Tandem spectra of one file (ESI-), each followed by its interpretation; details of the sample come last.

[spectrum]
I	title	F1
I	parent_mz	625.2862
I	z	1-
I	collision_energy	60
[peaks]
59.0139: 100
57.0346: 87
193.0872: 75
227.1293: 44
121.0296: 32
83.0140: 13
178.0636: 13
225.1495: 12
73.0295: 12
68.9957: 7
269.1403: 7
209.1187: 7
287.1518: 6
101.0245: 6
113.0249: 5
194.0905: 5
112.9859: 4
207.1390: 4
Ion formula probably C31H45O13-. (p = 0.81). Retention 7.3 min.
Peaks: m/z 57.0346 C3H5O-; m/z 59.0139 C2H3O2-; m/z 73.0295 C3H5O2-; m/z 83.0140 C4H3O2-; m/z 101.0245 C4H5O3-; m/z 113.0249 C5H5O3-; m/z 121.0296 C7H5O2-; m/z 178.0636 C10H10O3-•; m/z 193.0872 C11H13O3-; m/z 207.1390 C13H19O2-; m/z 209.1187 C12H17O3-; m/z 225.1495 C13H21O3-; m/z 227.1293 C12H19O4-; m/z 269.1403 C14H21O5-

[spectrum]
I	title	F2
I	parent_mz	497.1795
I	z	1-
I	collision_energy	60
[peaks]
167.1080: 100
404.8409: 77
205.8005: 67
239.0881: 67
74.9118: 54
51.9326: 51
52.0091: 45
Composition C21H34ClO11-; not identified further. Another ion of the same compound would help confirm this. Much of the strong signal is not assigned to this ion. Retention 7.3 min.

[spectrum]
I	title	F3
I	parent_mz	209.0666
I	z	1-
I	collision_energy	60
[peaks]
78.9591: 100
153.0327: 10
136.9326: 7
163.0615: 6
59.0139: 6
Ion formula probably C7H13O7-. Much of the strong signal is not assigned to this ion. Retention 7.2 min.

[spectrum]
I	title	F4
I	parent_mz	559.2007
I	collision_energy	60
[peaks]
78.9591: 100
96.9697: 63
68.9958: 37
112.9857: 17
Composition C23H36NaO14-; not identified further. Another ion of the same compound would help confirm this. Much of the strong signal is not assigned to this ion. The spectrum may be mixed. Retention 7.3 min.

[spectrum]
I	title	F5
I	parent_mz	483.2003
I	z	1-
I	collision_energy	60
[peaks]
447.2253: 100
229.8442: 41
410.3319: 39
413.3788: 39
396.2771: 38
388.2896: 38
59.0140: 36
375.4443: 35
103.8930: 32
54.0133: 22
Composition C21H36ClO10-; not identified further. Another ion of the same compound would help confirm this. Much of the strong signal is not assigned to this ion. Retention 7.4 min.

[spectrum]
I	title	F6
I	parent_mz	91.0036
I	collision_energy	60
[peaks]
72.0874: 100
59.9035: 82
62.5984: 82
Ion formula probably C2H3O4-. A better scan would help confirm this. Retention 7.3 min.

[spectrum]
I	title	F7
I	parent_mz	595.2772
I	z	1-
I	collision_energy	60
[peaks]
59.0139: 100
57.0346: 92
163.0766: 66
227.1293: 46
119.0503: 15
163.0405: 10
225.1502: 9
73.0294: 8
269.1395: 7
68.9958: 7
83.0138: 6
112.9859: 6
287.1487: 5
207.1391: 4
Likely formula C30H44O12 ([M-H]-, ion C30H43O12-). (p = 0.84). Retention 7.3 min.
Peaks: m/z 57.0346 C3H5O-; m/z 59.0139 C2H3O2-; m/z 73.0294 C3H5O2-; m/z 83.0138 C4H3O2-; m/z 119.0503 C8H7O-; m/z 163.0405 C9H7O3-; m/z 163.0766 C10H11O2-; m/z 207.1391 C13H19O2-; m/z 225.1502 C13H21O3-; m/z 227.1293 C12H19O4-; m/z 269.1395 C14H21O5-

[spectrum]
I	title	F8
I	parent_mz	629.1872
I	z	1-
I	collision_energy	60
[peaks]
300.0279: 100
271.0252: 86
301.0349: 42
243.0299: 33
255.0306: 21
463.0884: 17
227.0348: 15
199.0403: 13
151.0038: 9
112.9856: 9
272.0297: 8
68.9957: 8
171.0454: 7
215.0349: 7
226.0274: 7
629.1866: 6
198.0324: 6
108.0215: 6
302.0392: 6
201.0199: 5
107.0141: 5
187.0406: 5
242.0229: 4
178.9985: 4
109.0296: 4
Tentatively Cypellogin A, CC(C)(O)C1CC=C(C(=O)OCC2OC(Oc3c(-c4ccc(O)c(O)c4)oc4cc(O)cc(O)c4c3=O)C(O)C(O)C2O)CC1 or a related isomer (C31H34O14, [M-H]-). Class: Flavonoids. (p = 0.62). Retention 7.2 min.
Peaks: m/z 109.0296 C6H5O2-; m/z 171.0454 C11H7O2-; m/z 187.0406 C11H7O3-; m/z 199.0403 C12H7O3-; m/z 215.0349 C12H7O4-; m/z 227.0348 C13H7O4-; m/z 243.0299 C13H7O5-; m/z 300.0279 C15H8O7-•; m/z 301.0349 C15H9O7-; m/z 463.0884 C21H19O12- (C10H14O2 lost); m/z 629.1866 precursor
Candidates for C31H34O14 [M-H]-, with the chance of each: Cypellogin A, CC(C)(O)C1CC=C(C(=O)OCC2OC(Oc3c(-c4ccc(O)c(O)c4)oc4cc(O)cc(O)c4c3=O)C(O)C(O)C2O)CC1 (0.62); none of these (0.38)

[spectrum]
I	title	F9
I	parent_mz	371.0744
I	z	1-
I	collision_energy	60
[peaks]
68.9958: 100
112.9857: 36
[M+CF3COO]- of C15H14O4; best candidate, uncertain: Davidigenin, O=C(CCc1ccc(O)cc1)c1ccc(O)cc1O. Class: Linear 1,3-diarylpropanoids. Another ion of the same compound would help confirm this. (p = 0.66). Retention 7.3 min.
Peaks: m/z 68.9958 CF3-; m/z 112.9857 C2F3O2-

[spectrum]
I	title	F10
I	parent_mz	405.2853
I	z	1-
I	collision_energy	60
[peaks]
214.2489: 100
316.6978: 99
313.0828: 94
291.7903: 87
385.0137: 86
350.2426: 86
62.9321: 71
Ion formula probably C21H41O7-. A better scan would help confirm this. Much of the strong signal is not assigned to this ion. Retention 7.4 min.

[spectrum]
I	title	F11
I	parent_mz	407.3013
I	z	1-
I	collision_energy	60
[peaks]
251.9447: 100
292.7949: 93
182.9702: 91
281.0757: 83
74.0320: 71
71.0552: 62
Ion formula probably C21H43O7-. A better scan would help confirm this. Much of the strong signal is not assigned to this ion. Retention 7.3 min.

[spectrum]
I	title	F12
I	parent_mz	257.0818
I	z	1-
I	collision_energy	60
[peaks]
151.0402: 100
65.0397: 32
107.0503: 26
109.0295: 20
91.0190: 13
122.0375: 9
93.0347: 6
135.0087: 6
[M-H]- of C15H14O4, probably Davidigenin, O=C(CCc1ccc(O)cc1)c1ccc(O)cc1O. Class: Linear 1,3-diarylpropanoids. (p = 0.71). Retention 7.3 min.
Peaks: m/z 65.0397 C5H5- (C10H8O4 lost); m/z 93.0347 C6H5O- (piece *c1ccc(O)cc1); m/z 107.0503 C7H7O- (piece *Cc1ccc(O)cc1); m/z 109.0295 C6H5O2- (piece *c1ccc(O)cc1O); m/z 151.0402 C8H7O3- (piece *CC(=O)c1ccc(O)cc1O)
Candidates for C15H14O4 [M-H]-, with the chance of each: Davidigenin, O=C(CCc1ccc(O)cc1)c1ccc(O)cc1O (0.71); none of these (0.29)

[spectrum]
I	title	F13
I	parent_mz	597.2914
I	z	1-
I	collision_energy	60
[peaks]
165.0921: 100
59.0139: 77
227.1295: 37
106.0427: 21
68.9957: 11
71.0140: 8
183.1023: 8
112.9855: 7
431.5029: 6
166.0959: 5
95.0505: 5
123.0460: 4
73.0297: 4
Small ions: 71.0140 C3H3O2-, 59.0139 C2H3O2-. Retention 7.4 min.

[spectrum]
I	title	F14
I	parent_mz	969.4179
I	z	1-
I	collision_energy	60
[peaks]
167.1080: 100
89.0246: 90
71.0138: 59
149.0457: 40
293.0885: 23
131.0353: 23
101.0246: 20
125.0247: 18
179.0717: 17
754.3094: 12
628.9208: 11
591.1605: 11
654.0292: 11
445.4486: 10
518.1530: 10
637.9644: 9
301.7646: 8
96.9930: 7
Tentatively COC1CC(C2OC3CC(O)CC(OC4OC(CO)C(O)C(O)C4O)C3CC2OC2OC(COC(=O)C=CC3CCC(O)C(O)C3)C(O)C(O)C2OC2OC(CO)C(O)C(O)C2O)CCC1O or a related isomer (C43H70O24, [M-H]-). (p = 0.51). Retention 7.4 min.
Peaks: m/z 71.0138 C3H3O2-; m/z 89.0246 C3H5O3-; m/z 96.9930 C4HO3-; m/z 101.0246 C4H5O3-; m/z 125.0247 C6H5O3-; m/z 131.0353 C5H7O4-; m/z 149.0457 C5H9O5-; m/z 167.1080 C10H15O2-; m/z 179.0717 C10H11O3-; m/z 293.0885 C11H17O9-

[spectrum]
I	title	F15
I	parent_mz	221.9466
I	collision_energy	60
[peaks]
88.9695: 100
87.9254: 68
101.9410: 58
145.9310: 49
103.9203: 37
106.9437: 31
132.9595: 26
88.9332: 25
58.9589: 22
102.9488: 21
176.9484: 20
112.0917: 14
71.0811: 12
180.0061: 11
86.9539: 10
Reads as inorganic or metal-containing ion. (p = 0.80). Retention 7.3 min.

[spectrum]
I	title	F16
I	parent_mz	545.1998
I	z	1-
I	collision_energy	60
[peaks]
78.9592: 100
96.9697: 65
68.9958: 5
Composition C26H34NaO11-; not identified further. Another ion of the same compound would help confirm this. Much of the strong signal is not assigned to this ion. Retention 7.3 min.

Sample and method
MS platform: Thermo Q Exactive Orbitrap
Sample: method: negative mode; run type: pooled QC; material: Plant; chromatography: Reversed phase; ACQUITY UPLC BEH C18 (100 x 2.1mm,1.7um)
Study: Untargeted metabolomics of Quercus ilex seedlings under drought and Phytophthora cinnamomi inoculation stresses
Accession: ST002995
